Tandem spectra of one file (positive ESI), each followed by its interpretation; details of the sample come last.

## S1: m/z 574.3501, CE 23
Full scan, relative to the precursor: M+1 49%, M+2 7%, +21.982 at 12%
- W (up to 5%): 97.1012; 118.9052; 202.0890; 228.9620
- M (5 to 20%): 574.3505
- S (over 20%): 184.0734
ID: Ion formula probably C29H53NO8P+. Retention time: 288 s.

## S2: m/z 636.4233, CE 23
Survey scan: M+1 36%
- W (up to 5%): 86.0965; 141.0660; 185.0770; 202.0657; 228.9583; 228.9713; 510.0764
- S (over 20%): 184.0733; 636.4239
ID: Ion formula probably C32H63NO9P+. Class: Glycerophospholipids. Retention time: 284 s.

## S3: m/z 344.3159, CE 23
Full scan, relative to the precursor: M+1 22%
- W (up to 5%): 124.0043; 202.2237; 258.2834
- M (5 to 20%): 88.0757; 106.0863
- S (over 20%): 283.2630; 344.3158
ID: Fragments: 283.2630 C18H35O2+, 106.0863 C4H12NO2+, 88.0757 C4H10NO+. [M+H]+ of C20H41NO3; a weak lead is N,N-bis(2-hydroxyethyl)hexadecanamide, CCCCCCCCCCCCCCCC(=O)N(CCO)CCO or something close to it. Class: Fatty Acyls. Retention time: 291 s.
Possible structures for C20H41NO3 [M+H]+ (probability): 0.23 N,N-bis(2-hydroxyethyl)hexadecanamide, CCCCCCCCCCCCCCCC(=O)N(CCO)CCO; 0.05 2-(2-hydroxyethylamino)ethyl hexadecanoate, CCCCCCCCCCCCCCCC(=O)OCCNCCO (in silico); 0.72 something else

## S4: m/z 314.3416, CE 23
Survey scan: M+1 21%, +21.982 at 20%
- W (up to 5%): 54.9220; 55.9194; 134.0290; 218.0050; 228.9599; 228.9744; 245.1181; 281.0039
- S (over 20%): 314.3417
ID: Ion formula C20H44NO+; adduct and structure open. This scan alone may not settle the call. Retention time: 291 s.

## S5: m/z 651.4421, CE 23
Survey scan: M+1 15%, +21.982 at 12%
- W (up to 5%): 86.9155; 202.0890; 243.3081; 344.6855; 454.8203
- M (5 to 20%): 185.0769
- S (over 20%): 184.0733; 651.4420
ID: Probably PS O-27:1, C33H64NO9P, as [M+H]+. What was isolated is the M+1 isotope of that ion. Retention time: 290 s.

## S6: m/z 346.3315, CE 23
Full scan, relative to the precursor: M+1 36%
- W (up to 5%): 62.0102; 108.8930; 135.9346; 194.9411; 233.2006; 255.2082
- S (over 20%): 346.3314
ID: Ion formula C20H44NO3+; adduct and structure open. This scan alone may not settle the call. Retention time: 287 s.

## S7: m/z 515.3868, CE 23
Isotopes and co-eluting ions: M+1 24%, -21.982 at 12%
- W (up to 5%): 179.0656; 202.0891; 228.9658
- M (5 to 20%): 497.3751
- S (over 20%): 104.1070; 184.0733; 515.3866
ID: Ranked ion formulas (unconfirmed): C28H55N2O4S+, score 0.72. If right, neutral C28H54N2O4S, [M+H]+. Retention time: 291 s.

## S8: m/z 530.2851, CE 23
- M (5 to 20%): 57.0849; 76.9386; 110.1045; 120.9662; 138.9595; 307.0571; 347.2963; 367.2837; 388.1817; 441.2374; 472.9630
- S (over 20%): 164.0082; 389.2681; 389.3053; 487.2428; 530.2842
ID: Assigned ions: 487.2428 C22H41NaO8P+, 441.2374 C21H39NaO6P+, 367.2837 C22H39O4+, 164.0082 C2H8NNaO4P+. C24H46NNaO8P+; most likely C24H46NO8P as [M+Na]+. No structure assigned. Class: Glycerophospholipids. The spectrum may be mixed. Retention time: 285 s.

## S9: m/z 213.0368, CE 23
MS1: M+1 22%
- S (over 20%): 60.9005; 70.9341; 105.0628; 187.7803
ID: Reads as inorganic or metal-containing ion. Retention time: 286 s.

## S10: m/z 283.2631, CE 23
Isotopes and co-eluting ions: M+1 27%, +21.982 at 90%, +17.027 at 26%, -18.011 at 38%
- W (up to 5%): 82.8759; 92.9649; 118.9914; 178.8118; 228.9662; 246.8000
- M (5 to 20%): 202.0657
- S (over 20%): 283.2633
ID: Ion formula C18H35O2+; adduct and structure open. Possibly formed in the source. Retention time: 292 s.

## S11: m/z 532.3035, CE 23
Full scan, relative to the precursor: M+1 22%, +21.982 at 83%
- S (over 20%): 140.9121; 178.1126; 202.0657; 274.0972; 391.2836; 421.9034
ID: Losses from the precursor: C2H8NO4P to 391.2836. Ion formula probably C26H47NO8P+. Retention time: 285 s.

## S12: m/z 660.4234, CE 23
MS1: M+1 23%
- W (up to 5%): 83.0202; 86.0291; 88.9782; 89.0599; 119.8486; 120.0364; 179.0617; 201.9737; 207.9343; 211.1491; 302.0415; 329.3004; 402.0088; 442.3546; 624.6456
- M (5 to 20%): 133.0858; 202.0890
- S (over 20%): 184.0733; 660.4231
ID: A weak lead: PS O-28:3, C34H62NO9P, [M+H]+. This scan alone may not settle the call. Retention time: 294 s.

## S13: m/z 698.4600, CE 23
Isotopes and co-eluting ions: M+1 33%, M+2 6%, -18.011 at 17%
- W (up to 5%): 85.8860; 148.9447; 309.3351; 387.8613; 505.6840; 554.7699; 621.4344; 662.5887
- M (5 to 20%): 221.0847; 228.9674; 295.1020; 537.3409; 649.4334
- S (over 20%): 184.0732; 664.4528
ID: Ion formula probably C34H69NO11P+. Another ion of the same compound would help confirm this. Retention time: 291 s.

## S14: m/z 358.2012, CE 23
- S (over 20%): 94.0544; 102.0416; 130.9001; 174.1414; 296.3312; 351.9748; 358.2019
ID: Ion formula probably C21H28NO4+. This scan alone may not settle the call. The spectrum may be mixed. Retention time: 286 s.

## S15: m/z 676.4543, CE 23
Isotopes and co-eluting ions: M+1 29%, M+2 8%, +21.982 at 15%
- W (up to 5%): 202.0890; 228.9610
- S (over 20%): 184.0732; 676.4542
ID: Ion formula probably C35H67NO9P+. Retention time: 294 s.

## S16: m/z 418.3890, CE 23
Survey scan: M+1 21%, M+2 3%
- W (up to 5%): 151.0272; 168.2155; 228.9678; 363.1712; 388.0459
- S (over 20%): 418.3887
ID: Ion formula probably C24H52NO4+. Another ion of the same compound would help confirm this. Retention time: 290 s.

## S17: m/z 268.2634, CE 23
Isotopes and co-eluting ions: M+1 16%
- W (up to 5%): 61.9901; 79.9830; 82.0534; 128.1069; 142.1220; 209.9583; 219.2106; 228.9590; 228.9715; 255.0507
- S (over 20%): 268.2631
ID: Ion formula C17H34NO+; adduct and structure open. This scan alone may not settle the call. Retention time: 296 s.

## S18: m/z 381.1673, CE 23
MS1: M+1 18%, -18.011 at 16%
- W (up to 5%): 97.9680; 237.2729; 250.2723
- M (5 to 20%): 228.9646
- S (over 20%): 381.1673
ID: Ion formula probably C21H26NaO5+. Another ion of the same compound would help confirm this. Retention time: 293 s.

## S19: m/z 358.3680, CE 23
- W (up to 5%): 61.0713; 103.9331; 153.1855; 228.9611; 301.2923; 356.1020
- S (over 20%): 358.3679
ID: Ion formula probably C22H48NO2+. This scan alone may not settle the call. The spectrum may be mixed. Retention time: 294 s.

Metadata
Source: Homo sapiens
Instrument: Thermo Orbitrap Exploris 240
Study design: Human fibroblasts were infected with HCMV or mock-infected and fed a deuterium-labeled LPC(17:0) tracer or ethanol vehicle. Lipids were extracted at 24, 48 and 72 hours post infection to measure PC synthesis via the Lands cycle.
Material: cultured fibroblast cells
Time: 24 hours post infection
Strain: HFF-hTERT fibroblasts
Treatment: HCMV infection (TB40/E-GFP)
Project: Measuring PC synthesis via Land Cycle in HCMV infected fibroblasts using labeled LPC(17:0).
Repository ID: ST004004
